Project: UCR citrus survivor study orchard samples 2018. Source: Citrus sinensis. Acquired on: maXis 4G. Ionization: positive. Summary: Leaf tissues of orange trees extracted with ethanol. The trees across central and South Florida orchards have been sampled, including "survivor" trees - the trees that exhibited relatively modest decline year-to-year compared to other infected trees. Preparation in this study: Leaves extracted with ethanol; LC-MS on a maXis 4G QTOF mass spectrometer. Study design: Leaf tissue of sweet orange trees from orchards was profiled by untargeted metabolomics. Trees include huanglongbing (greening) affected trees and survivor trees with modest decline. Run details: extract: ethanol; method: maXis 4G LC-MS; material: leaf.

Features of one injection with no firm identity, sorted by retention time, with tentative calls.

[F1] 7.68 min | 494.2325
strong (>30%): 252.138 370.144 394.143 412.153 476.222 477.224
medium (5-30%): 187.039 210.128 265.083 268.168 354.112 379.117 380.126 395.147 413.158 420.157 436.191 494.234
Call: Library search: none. Candidate ion formulas, none certain: C27H37NNaO4S+ (77% of fragment height).

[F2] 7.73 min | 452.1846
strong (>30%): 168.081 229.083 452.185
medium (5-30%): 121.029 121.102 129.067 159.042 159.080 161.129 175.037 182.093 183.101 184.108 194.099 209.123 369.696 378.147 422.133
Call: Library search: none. No formula scored well. By mass alone: 168.081 C12H10N+.

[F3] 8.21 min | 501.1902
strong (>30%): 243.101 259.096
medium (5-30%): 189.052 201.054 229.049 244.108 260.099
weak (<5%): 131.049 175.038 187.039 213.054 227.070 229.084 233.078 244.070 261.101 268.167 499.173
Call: Tentative composition C30H29O7+. Confidence 0.53.
Fragment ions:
  m/z 259.096 C15H15O4+
  m/z 243.101 C15H15O3+
  m/z 229.084 C14H13O3+
  m/z 229.049 C13H9O4+
  m/z 227.070 C14H11O3+
  m/z 201.054 C12H9O3+

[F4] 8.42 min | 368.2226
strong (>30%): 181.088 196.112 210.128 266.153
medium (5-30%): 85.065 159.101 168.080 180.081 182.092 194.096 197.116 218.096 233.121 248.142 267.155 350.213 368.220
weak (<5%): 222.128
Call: Composition C23H30NO3+; not identified further. Confidence 0.99.
Fragment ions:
  m/z 368.220 precursor
  m/z 266.153 C18H20NO+ (C5H10O2 lost)
  m/z 248.142 C18H18N+ (C5H12O3 lost)
  m/z 222.128 C16H16N+ (C7H14O3 lost)
  m/z 194.096 C14H12N+ (C9H18O3 lost)
  m/z 181.088 C13H11N+•
  m/z 168.080 C12H10N+
  m/z 159.101 C8H15O3+
  m/z 85.065 C5H9O+

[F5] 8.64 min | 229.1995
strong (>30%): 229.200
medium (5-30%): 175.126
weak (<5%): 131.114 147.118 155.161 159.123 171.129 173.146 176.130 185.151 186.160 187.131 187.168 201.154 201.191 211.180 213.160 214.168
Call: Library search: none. No formula scored well. By mass alone: 159.123 C6H15N4O+.

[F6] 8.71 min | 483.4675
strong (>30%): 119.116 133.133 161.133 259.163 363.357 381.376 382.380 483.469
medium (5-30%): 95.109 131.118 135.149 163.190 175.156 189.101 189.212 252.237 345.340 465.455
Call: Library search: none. No formula scored well. Losses from the precursor: H2O to 465.455. By mass alone: 133.133 C6H17N2O+, 131.118 C6H15N2O+.

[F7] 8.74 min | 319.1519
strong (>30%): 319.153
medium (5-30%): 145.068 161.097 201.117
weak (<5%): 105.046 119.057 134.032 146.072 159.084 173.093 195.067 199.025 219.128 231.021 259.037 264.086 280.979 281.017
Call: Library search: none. No formula scored well. Losses from the precursor: C6H10O4 to 173.093.

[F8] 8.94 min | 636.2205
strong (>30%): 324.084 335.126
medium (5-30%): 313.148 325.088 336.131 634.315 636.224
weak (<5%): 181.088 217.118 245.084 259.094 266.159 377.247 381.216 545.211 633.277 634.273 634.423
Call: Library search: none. Candidate ion formulas, none certain: C29H38N3O11S+ (83% of fragment height).

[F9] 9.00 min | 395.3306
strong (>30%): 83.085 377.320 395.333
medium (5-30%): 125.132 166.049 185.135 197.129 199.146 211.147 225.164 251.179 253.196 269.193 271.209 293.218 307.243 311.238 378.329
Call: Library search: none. No formula scored well. Losses from the precursor: H2O to 377.320. By mass alone: 125.132 C9H17+, 83.085 C6H11+.

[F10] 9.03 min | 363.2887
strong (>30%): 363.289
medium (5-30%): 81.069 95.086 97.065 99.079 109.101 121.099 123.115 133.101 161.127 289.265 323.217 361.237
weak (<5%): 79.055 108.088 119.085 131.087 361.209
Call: Tentative composition C23H39O3+.

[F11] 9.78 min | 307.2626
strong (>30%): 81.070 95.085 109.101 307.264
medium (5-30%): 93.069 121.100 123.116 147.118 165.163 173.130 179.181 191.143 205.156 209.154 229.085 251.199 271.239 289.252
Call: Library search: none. Candidate ion formulas, none certain: C20H35O2+ (50% of fragment height). If right, neutral C20H34O2, [M+H]+. Under C20H35O2+: assigned ions: 289.252 C20H33O+, 251.199 C16H27O2+, 191.143 C13H19O+, 165.163 C12H21+, 123.116 C9H15+, 121.100 C9H13+, 109.101 C8H13+, 95.085 C7H11+, 93.069 C7H9+, 81.070 C6H9+. Losses from the precursor: H2O to 289.252, C4H8 to 251.199.

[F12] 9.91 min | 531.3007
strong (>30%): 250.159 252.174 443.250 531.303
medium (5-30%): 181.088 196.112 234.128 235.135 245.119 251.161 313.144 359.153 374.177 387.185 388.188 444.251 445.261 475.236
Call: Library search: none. No formula scored well. Losses from the precursor: C4H8 to 475.236.

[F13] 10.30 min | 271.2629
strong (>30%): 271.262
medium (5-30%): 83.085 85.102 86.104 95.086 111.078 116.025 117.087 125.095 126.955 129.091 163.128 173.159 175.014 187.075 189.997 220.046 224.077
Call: Tentative composition C17H35O2+.

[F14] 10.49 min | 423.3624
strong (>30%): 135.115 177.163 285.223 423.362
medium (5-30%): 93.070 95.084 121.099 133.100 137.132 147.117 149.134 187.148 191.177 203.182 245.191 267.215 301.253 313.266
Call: Tentative composition C30H47O+. This scan alone may not settle the call.

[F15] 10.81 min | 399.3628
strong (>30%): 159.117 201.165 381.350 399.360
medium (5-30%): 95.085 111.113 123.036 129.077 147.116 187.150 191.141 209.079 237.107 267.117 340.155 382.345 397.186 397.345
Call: Composition C28H47O+; not identified further. This scan alone may not settle the call. Much of the strong signal is not assigned to this ion.
